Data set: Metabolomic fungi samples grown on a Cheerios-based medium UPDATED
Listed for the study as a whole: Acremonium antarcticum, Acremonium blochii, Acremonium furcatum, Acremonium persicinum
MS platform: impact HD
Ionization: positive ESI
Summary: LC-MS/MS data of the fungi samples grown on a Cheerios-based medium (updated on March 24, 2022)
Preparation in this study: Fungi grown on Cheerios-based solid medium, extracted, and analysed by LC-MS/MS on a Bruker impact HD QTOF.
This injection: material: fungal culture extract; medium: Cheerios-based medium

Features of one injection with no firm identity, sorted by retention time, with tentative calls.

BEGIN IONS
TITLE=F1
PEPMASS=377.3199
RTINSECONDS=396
69.070 8 C5H9+
83.085 9 C6H11+
93.069 5 C7H9+
95.085 6 C7H11+
109.102 6
111.042 6
115.075 7
121.099 11
123.076 7
123.116 6 C9H15+
131.083 6
142.075 6
143.085 7 C11H11+
145.100 10 C11H13+
149.023 17
149.133 16
152.068 8
157.100 100 C12H13+
158.104 8
159.116 62 C12H15+
160.120 13
171.115 6 C13H15+
173.131 6 C13H17+
183.119 13
193.083 6
197.128 7
199.144 7
211.146 7 C16H19+ (loss of C12H22)
225.161 6
237.163 6 C18H21+ (loss of C10H20)
250.170 6
251.179 12 C19H23+ (loss of C9H18)
252.186 14 C19H24+•
253.197 15
375.303 10
377.320 54 C28H41+ (precursor)
END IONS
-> Ion formula probably C28H41+. Confidence 0.75.

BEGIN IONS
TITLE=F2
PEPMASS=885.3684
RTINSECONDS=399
91.053 5 C7H7+
119.085 57 C9H11+
120.089 5
123.079 2
237.106 2
282.165 2
313.194 2
337.018 2
357.126 2
377.056 12
378.058 2
455.103 5
495.135 6
496.137 2
531.136 3
571.159 5 C29H33O8P2+
572.165 2
573.181 1
574.185 2
611.195 3
649.213 23 C42H34O5P+
650.214 8
651.222 2
651.410 2
689.243 27 C45H38O5P+ (loss of C8H21O3P)
690.248 13
691.250 2
729.274 8
730.278 4
767.291 53 C51H44O5P+ (loss of C2H15O3P)
768.295 26
769.301 5
807.321 40 C47H53O8P2+ (loss of C6H6)
808.324 20
809.329 6
885.368 100 C53H59O8P2+ (precursor)
END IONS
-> [M+H]+ of C53H58O8P2; best candidate, uncertain: CC(C)(c1ccccc1)c1ccc(OP2(=O)OCC3(CO2)COP(=O)(Oc2ccc(C(C)(C)c4ccccc4)cc2C(C)(C)c2ccccc2)OC3)c(C(C)(C)c2ccccc2)c1. Confidence 0.55.
Structure candidates for C53H58O8P2 [M+H]+, most likely first: CC(C)(c1ccccc1)c1ccc(OP2(=O)OCC3(CO2)COP(=O)(Oc2ccc(C(C)(C)c4ccccc4)cc2C(C)(C)c2ccccc2)OC3)c(C(C)(C)c2ccccc2)c1, p=0.55 | something else, p=0.45

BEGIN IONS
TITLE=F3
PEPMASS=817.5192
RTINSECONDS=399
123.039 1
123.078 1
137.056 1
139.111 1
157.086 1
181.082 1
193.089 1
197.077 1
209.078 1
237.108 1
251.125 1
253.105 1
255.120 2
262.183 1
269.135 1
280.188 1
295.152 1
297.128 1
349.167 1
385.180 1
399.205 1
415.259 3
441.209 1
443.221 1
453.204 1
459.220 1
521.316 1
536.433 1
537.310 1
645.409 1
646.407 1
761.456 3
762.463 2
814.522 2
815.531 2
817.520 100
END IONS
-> Precursor loses C4H8 to 761.456. Fragments with one fitting formula: 139.111 C9H15O+.

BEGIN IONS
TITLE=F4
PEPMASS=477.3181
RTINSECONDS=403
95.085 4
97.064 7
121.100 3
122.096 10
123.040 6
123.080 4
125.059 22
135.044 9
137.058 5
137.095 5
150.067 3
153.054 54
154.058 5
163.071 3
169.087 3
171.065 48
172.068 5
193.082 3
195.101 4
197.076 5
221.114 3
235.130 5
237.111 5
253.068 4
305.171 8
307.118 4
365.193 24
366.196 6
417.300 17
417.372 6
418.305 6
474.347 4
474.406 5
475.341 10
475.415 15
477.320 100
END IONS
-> Fragments with one fitting formula: 137.095 C9H13O+, 125.059 C7H9O2+, 122.096 C8H12N+, 121.100 C9H13+, 97.064 C6H9O+, 95.085 C7H11+.

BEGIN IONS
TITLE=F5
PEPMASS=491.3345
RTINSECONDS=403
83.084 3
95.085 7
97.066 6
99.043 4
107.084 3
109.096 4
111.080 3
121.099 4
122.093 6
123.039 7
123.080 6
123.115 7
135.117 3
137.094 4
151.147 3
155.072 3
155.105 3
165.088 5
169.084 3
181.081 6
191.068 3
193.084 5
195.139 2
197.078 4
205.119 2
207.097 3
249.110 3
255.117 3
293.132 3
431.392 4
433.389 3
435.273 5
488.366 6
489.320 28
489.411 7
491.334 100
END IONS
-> Fragments with one fitting formula: 151.147 C11H19+, 111.080 C7H11O+, 95.085 C7H11+.

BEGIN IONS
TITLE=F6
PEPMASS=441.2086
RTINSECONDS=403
105.069 14 C8H9+
107.082 15
109.100 16 C8H13+
121.061 23 C6H10NaO+
121.100 23 C9H13+
123.040 55
123.079 26
124.046 18
135.117 20 C10H15+
137.060 21 C8H9O2+
137.095 22 C9H13O+
137.130 14
155.106 17 C9H15O2+
165.052 21 C7H10NaO3+
165.091 26 C10H13O2+
167.104 14
177.087 18
179.068 18
179.108 21
181.081 16
183.061 16 C7H12NaO4+
193.082 39 C9H14NaO3+
197.080 21 C10H13O4+
209.078 30 C9H14NaO4+
219.137 17 C14H19O2+
225.073 15 C9H14NaO5+
235.132 19 C14H19O3+
237.113 42
237.145 16 C12H22NaO3+
239.092 14
255.121 30 C13H19O5+ (loss of C7H15NaO4)
267.121 27 C14H19O5+ (loss of C6H15NaO4)
295.147 16
311.148 17 C16H23O6+ (loss of C4H11NaO3)
439.231 17
439.355 100
END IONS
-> Ion C20H34NaO9+, likely [M+Na]+ of C20H34O9; structure open. This scan alone may not settle the call. Confidence 0.81.

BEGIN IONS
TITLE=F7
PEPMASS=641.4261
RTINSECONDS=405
173.059 9 C11H9O2+
187.075 26 C12H11O2+
189.091 15 C12H13O2+
205.085 9 C12H13O3+
207.102 14
215.070 37 C13H11O3+
217.085 27 C13H13O3+
219.065 69 C12H11O4+
220.068 9
233.081 78 C13H13O4+
234.084 12
235.096 39 C13H15O4+
243.065 29 C14H11O4+
245.081 19 C14H13O4+
251.090 10 C13H15O5+
261.076 81 C14H13O5+
262.079 13
263.091 84 C14H15O5+
264.094 14
275.127 37 C16H19O4+
279.086 86 C14H15O6+
280.090 14
289.071 20
289.144 41
297.098 13
307.081 100
308.085 19
317.138 75 C18H21O5+
318.142 16
325.093 23
335.149 32 C18H23O6+
363.216 9 C21H31O5+
381.155 19
391.212 16
437.217 9
639.389 21
END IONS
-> Ion formula probably C35H61O10+. This ion alone may not settle the call. Confidence 0.65.

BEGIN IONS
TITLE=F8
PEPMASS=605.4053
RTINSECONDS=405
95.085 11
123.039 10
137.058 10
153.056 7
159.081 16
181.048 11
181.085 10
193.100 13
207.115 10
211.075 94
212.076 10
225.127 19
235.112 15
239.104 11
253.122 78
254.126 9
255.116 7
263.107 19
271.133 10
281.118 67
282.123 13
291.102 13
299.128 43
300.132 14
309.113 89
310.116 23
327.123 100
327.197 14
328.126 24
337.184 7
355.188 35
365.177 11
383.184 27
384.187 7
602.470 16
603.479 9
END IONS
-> Ion formula probably C35H57O8+. This ion alone may not settle the call.

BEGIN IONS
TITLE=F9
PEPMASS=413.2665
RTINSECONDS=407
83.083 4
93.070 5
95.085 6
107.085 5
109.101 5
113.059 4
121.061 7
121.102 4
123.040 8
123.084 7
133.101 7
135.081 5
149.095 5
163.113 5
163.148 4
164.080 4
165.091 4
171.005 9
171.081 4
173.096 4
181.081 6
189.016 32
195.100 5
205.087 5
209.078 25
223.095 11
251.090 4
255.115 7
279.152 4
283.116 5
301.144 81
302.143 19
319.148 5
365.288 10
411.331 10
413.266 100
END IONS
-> Composition C24H38NaO4+; not identified further.

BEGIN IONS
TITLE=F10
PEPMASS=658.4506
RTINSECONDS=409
123.040 13
123.081 4
137.056 7
181.082 6
193.082 5
195.099 7
197.079 9
207.101 5 C12H15O3+
209.080 5 C11H13O4+
223.093 6
237.106 5
255.120 9 C13H19O5+
267.122 6 C14H19O5+
279.156 6
289.145 8
295.151 4
302.172 27
303.176 7
307.079 8 C15H15O7+
307.153 5 C17H23O5+
317.133 5
320.181 18
321.185 7
325.159 4
329.156 11 C16H25O7+
337.273 36 C21H37O3+
338.280 6
341.158 11 C17H25O7+
365.194 4
369.185 5
377.265 20 C23H37O4+
385.181 7
391.209 5
607.348 7
656.451 100
658.450 14 C35H64NO10+ (precursor)
END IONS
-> Ion formula probably C35H64NO10+. This ion alone may not settle the call. Confidence 0.70.

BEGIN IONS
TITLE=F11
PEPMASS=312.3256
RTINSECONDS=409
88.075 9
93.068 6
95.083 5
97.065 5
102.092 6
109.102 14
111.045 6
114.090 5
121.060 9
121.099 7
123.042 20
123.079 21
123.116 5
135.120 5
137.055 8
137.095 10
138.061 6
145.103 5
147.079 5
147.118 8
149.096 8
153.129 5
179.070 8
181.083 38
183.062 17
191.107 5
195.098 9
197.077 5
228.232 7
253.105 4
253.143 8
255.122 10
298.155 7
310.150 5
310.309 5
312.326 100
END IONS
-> Ion formula probably C20H42NO+.

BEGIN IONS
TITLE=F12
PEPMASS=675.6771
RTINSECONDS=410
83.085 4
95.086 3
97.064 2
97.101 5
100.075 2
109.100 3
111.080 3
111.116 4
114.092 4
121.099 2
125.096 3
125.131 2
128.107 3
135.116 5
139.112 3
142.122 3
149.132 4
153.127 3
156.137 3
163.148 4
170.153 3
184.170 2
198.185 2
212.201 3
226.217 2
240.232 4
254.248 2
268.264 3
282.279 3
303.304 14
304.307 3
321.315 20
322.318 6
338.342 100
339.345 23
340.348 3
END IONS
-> Composition C44H87N2O2+; not identified further.

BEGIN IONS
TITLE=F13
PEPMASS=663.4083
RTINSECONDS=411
113.059 6 C6H9O2+
122.095 10
123.040 10
123.080 8
137.056 12 C6H10NaO2+
165.053 4 C9H9O3+
179.068 6 C8H12NaO3+
181.083 7 C8H14NaO3+
191.108 5
193.082 4 C9H14NaO3+
195.098 5 C9H16NaO3+
197.079 7 C10H13O4+
209.080 12 C11H13O4+
235.131 4 C14H19O3+
237.112 10 C13H17O4+
251.125 4 C12H20NaO4+
255.121 11 C13H19O5+
271.118 4 C13H19O6+
279.121 4 C15H19O5+
279.158 10 C16H23O4+
295.151 5 C14H24NaO5+
309.164 4
321.129 4 C15H22NaO6+
323.144 8 C15H24NaO6+
329.156 9
341.156 8 C15H26NaO7+
343.176 4
349.198 5
369.185 4 C17H30NaO7+
377.235 4
407.243 5
607.341 9 C31H52NaO10+ (loss of C4H8)
660.472 7
661.454 9
661.529 6
663.407 100 C35H60NaO10+ (precursor)
END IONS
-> Ion C35H60NaO10+, likely [M+Na]+ of C35H60O10; structure open. This scan alone may not settle the call. Confidence 0.72.

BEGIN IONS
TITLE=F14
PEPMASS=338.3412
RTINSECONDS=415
69.069 48 C5H9+
81.069 61 C6H9+
83.085 96 C6H11+
93.069 40 C7H9+
95.085 86 C7H11+
97.064 43 C6H9O+
97.101 85 C7H13+
100.076 55 C5H10NO+
107.085 54 C8H11+
109.100 49 C8H13+
111.080 45 C7H11O+
111.116 24 C8H15+
114.091 59 C6H12NO+
121.101 65 C9H13+
123.080 22
123.116 29 C9H15+
125.094 47
128.106 38 C7H14NO+
135.115 74 C10H15+
139.111 40 C9H15O+ (loss of C13H29N)
142.123 48 C8H16NO+ (loss of C14H28)
149.131 66 C11H17+ (loss of C11H27NO)
153.127 23 C10H17O+ (loss of C12H27N)
156.138 28 C9H18NO+ (loss of C13H26)
163.147 61 C12H19+ (loss of C10H25NO)
170.155 22
177.163 24 C13H21+ (loss of C9H23NO)
183.060 20
191.178 25
205.194 24
209.075 32
256.263 65 C16H34NO+ (loss of C6H10)
296.330 22 C20H42N+ (loss of C2H2O)
303.302 33 C22H39+ (loss of H2O + NH3)
321.318 52
338.340 100 C22H44NO+ (precursor)
END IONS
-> Ion C22H44NO+, likely [M+H]+ of C22H43NO; structure open. Class: Fatty Acyls. Confidence 0.95.

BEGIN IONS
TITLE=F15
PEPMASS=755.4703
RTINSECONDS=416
123.041 2
123.078 1
137.056 1 C6H10NaO2+
181.082 1 C8H14NaO3+
184.072 1 C9H12O4+•
195.098 1 C9H16NaO3+
197.077 1 C8H14NaO4+
221.115 1 C11H18NaO3+
223.093 1 C10H16NaO4+
237.110 1 C13H17O4+
251.128 1 C14H19O4+
253.105 1 C13H17O5+
255.063 1 C15H11O4+
255.119 1 C11H20NaO5+
257.082 1
267.118 1 C12H20NaO5+
273.075 1 C15H13O5+
295.152 1 C16H23O5+
325.168 1
329.141 1 C12H25O10+
337.275 1
357.133 1 C20H21O6+
369.185 1 C17H30NaO7+
381.187 1
383.199 1 C27H27O2+
385.183 1
393.189 1 C21H29O7+
399.196 1 C18H32NaO8+
403.203 1
413.182 1
439.198 1
449.220 1
699.407 3 C38H60NaO10+ (loss of C4H8)
700.411 1
753.460 1
755.471 100 C42H68NaO10+ (precursor)
END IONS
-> Ion formula probably C42H68NaO10+. Confidence 0.61.

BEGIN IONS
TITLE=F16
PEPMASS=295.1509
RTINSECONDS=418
93.069 11 C7H9+
97.065 10
107.083 11
109.065 11 C7H9O+ (loss of C7H15NaO4)
109.100 12 C8H13+ (loss of C6H11NaO5)
111.041 9 C4H8NaO2+ (loss of C10H16O3)
119.082 8
121.087 20
123.042 43
123.078 32
124.074 10
137.095 18 C9H13O+ (loss of C5H11NaO4)
139.075 8 C8H11O2+ (loss of C6H13NaO3)
142.087 8
154.085 8
163.075 8
165.105 14
167.087 13
168.066 50
177.089 8 C9H14NaO2+ (loss of C5H10O3)
179.067 44 C8H12NaO3+ (loss of C6H12O2)
179.105 16 C11H15O2+ (loss of C3H9NaO3)
181.080 14
186.075 61
195.097 15
205.083 11 C10H14NaO3+ (loss of C4H10O2)
207.105 9
221.125 9
235.094 12 C11H16NaO4+ (loss of C3H8O)
235.126 9
237.109 100 C11H18NaO4+ (loss of C3H6O)
238.113 8
280.191 15
293.138 49
293.170 20
295.148 23 C14H24NaO5+ (precursor)
END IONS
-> Ion formula probably C14H24NaO5+. This scan alone may not settle the call. Confidence 0.77.
Structure candidates for C14H24O5 [M+Na]+, most likely first: 1,2-bis[(4S)-2,2-dimethyl-1,3-dioxolan-4-yl]but-3-en-2-ol, C=CC(O)(CC1COC(C)(C)O1)C1COC(C)(C)O1, p=0.12 | something else, p=0.88
